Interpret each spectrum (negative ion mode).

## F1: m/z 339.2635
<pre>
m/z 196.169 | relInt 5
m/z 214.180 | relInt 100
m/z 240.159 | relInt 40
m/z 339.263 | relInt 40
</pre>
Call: Assigned ions: 240.159 C13H22NO3-, 214.180 C12H24NO2-, 196.169 C12H22NO-. [M-H]- of C19H36N2O3; probably CUDA (internal standard), O=C(O)CCCCCCCCCCCNC(=O)NC1CCCCC1 or a near isomer. (p = 0.75). RT = 32 s CE 30.
Structure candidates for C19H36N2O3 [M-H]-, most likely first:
- CUDA (internal standard), O=C(O)CCCCCCCCCCCNC(=O)NC1CCCCC1 0.75
- none of these 0.25

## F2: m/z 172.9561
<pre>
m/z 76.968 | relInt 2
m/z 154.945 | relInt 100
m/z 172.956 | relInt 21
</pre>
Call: Best ion formula, uncertain: C7H3Cl2O-. May be an in-source fragment. (p = 0.88). RT = 12 s CE 30.

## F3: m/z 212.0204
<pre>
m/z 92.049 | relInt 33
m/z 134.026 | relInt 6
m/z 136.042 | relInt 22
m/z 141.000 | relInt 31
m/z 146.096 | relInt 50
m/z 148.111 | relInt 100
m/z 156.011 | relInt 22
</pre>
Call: No confident match or formula. The spectrum may be mixed. RT = 13 s CE 30.

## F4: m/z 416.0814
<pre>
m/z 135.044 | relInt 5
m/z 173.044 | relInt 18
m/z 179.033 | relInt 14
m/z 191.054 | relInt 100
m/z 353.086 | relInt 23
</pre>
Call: Fragments: 191.054 C7H11O6-, 179.033 C9H7O4-, 173.044 C7H9O5-. Best ion formula, uncertain: C16H18NO12-. (p = 0.78). RT = 22 s CE 30.

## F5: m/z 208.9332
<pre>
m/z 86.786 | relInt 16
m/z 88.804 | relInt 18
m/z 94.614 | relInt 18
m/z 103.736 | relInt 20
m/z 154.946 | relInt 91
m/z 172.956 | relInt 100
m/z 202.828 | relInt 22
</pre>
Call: Reads as inorganic or metal-containing ion. (p = 0.80). RT = 18 s CE 30.

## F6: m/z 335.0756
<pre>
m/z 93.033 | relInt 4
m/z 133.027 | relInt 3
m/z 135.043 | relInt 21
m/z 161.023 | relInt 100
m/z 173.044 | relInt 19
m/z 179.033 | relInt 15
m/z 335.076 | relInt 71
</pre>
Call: Assigned ions: 161.023 C9H5O3-, 135.043 C8H7O2-. Ion C16H15O8-, likely [M-H]- of C16H16O8; structure open. Class: Cinnamic acids and derivatives. (p = 0.87). RT = 28 s CE 30.
Structure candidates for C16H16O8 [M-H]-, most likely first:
- 3-Caffeoylquinic acid lactone, O=C(C=Cc1ccc(O)c(O)c1)OC1CC2(O)CC(OC2=O)C1O 0.10
- 4-Caffeoyl-1,5-quinide, O=C(C=Cc1ccc(O)c(O)c1)OC1C(O)CC2(O)CC1OC2=O 0.09
- 4-o-caffeoylshikimic acid, O=C(C=Cc1ccc(O)c(O)c1)OC1C(O)C=C(C(=O)O)CC1O 0.04
- Dactylifric acid, O=C(C=Cc1ccc(O)c(O)c1)OC1C=C(C(=O)O)CC(O)C1O 0.04
- O=C(C=Cc1ccc(O)c(O)c1)OC1CC2(O)CC(O)C1OC2=O 0.03
- none of these 0.70

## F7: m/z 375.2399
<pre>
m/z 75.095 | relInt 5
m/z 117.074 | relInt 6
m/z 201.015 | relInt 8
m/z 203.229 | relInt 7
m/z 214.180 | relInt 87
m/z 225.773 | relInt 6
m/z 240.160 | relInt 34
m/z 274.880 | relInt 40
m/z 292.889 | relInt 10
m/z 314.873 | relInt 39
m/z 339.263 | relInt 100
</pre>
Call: [M+Cl]- of C19H36N2O3; a weak lead is CUDA (internal standard), O=C(O)CCCCCCCCCCCNC(=O)NC1CCCCC1 or something close to it. (p = 0.68). RT = 33 s CE 30.
Structure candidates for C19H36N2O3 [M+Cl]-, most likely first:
- CUDA (internal standard), O=C(O)CCCCCCCCCCCNC(=O)NC1CCCCC1 0.47
- none of these 0.53

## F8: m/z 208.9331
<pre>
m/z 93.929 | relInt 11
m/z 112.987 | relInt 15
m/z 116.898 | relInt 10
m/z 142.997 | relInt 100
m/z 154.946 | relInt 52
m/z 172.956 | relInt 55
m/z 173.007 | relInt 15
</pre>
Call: Best ion formula, uncertain: C7H4Cl3O-. A better scan would help confirm this. Some main peaks are unassigned, so the spectrum may be mixed. RT = 34 s CE 30.

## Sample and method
Organism or sample type: Homo sapiens
Mass spectrometer: Thermo Q Exactive Plus Orbitrap
Time: time point 1
Material: jejunum lumen supernatant
Method: CSH, negative mode
Run details: factor: Time point 1
Study: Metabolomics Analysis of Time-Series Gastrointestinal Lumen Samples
